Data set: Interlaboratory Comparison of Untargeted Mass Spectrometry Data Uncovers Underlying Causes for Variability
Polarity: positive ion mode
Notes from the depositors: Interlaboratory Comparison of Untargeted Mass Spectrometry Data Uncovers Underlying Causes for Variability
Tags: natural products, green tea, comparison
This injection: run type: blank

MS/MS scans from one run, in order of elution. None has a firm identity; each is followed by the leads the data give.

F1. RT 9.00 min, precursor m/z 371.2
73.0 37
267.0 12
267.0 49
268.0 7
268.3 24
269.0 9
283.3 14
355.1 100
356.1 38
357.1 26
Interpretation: Likely siloxane background ion. (p = 0.95)

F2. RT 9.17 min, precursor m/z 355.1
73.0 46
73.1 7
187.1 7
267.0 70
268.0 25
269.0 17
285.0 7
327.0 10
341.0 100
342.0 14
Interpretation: Likely siloxane background ion. (p = 0.95)

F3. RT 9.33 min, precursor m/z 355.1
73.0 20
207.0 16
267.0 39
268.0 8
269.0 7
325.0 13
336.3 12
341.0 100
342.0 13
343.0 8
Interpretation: Likely siloxane background ion. (p = 0.95)

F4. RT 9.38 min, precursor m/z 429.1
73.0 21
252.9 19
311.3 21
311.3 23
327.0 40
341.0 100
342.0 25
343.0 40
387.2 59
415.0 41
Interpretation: Likely siloxane background ion. This scan alone may not settle the call. (p = 0.93)

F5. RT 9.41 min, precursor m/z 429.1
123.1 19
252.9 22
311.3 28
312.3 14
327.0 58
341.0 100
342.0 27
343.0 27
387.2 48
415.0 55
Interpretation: Likely siloxane background ion. This scan alone may not settle the call. (p = 0.93)

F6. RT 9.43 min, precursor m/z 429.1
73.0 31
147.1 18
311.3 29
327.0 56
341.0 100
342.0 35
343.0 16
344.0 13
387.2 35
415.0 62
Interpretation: Likely siloxane background ion. (p = 0.95)

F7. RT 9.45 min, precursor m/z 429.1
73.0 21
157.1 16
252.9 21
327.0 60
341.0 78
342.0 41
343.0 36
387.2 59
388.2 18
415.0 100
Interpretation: Likely siloxane background ion. This scan alone may not settle the call. (p = 0.93)

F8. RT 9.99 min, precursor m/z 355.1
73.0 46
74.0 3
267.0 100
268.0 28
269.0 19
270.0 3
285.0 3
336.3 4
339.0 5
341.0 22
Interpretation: Likely siloxane background ion. (p = 0.95)

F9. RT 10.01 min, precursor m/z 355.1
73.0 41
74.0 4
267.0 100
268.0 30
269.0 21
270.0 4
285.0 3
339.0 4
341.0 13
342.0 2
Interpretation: Likely siloxane background ion. (p = 0.95)

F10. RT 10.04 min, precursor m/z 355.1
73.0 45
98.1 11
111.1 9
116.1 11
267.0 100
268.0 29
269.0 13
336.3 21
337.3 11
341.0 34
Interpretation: Likely siloxane background ion. (p = 0.95)

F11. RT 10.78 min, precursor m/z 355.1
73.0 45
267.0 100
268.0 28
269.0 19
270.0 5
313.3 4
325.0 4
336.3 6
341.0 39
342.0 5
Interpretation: Likely siloxane background ion. (p = 0.95)

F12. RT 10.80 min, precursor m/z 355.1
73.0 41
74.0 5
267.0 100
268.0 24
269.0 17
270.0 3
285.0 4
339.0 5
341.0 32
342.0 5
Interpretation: Likely siloxane background ion. (p = 0.95)

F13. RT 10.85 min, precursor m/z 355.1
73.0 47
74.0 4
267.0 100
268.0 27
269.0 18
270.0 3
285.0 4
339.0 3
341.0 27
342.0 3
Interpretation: Likely siloxane background ion. (p = 0.95)

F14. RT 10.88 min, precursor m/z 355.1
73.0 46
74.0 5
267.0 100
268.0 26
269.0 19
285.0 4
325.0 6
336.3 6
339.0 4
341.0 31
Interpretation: Likely siloxane background ion. (p = 0.95)

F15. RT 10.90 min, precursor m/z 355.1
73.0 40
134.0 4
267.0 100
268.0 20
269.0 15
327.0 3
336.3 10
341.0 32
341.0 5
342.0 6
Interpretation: Likely siloxane background ion. (p = 0.95)

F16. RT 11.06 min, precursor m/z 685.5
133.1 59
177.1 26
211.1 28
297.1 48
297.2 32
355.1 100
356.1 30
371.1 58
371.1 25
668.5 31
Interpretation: Likely siloxane background ion. This scan alone may not settle the call. (p = 0.93)

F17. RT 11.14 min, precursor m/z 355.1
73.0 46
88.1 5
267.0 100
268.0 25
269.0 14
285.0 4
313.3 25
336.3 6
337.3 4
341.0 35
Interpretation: Likely siloxane background ion. (p = 0.95)

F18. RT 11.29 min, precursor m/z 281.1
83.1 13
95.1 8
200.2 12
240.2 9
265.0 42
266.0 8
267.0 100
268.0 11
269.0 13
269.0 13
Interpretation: Likely siloxane background ion. (p = 0.95)

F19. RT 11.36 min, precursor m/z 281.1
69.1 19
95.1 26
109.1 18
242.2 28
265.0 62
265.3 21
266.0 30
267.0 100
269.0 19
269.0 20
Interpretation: Likely siloxane background ion. This scan alone may not settle the call. (p = 0.93)

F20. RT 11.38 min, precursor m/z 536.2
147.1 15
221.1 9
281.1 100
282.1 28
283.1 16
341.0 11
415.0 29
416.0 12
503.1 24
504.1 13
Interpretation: Likely siloxane background ion. (p = 0.95)

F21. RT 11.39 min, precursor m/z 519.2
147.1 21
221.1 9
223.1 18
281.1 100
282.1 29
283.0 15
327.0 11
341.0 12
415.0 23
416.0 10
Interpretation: Likely siloxane background ion. (p = 0.95)

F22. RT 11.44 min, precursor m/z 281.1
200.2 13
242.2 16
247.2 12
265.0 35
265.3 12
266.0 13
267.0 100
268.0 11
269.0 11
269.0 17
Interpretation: Likely siloxane background ion. This scan alone may not settle the call. (p = 0.93)

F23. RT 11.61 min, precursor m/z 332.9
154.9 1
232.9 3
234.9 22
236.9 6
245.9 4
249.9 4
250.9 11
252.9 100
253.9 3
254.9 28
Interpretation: Likely inorganic or metal-containing ion. (p = 0.80)

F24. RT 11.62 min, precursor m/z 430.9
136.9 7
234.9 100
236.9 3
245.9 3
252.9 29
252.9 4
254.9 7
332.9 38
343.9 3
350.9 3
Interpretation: Likely inorganic or metal-containing ion. (p = 0.80)

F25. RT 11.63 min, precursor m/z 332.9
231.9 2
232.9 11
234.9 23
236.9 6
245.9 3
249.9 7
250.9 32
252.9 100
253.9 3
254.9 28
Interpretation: Likely inorganic or metal-containing ion. (p = 0.80)

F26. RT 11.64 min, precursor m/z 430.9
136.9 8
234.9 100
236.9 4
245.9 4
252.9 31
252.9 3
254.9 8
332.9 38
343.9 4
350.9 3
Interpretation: Likely inorganic or metal-containing ion. (p = 0.80)

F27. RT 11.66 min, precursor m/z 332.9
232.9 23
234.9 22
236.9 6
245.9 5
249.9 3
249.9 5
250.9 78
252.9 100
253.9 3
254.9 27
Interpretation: Likely inorganic or metal-containing ion. (p = 0.80)

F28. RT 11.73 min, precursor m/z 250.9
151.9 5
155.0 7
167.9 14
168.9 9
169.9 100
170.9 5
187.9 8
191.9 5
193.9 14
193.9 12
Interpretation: Likely inorganic or metal-containing ion. (p = 0.80)

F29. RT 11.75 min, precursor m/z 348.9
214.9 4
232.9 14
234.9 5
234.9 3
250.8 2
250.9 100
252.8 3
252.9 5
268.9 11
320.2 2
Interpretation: Likely inorganic or metal-containing ion. (p = 0.80)

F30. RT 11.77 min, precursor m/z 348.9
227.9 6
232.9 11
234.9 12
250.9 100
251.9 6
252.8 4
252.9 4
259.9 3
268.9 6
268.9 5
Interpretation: Likely inorganic or metal-containing ion. (p = 0.80)
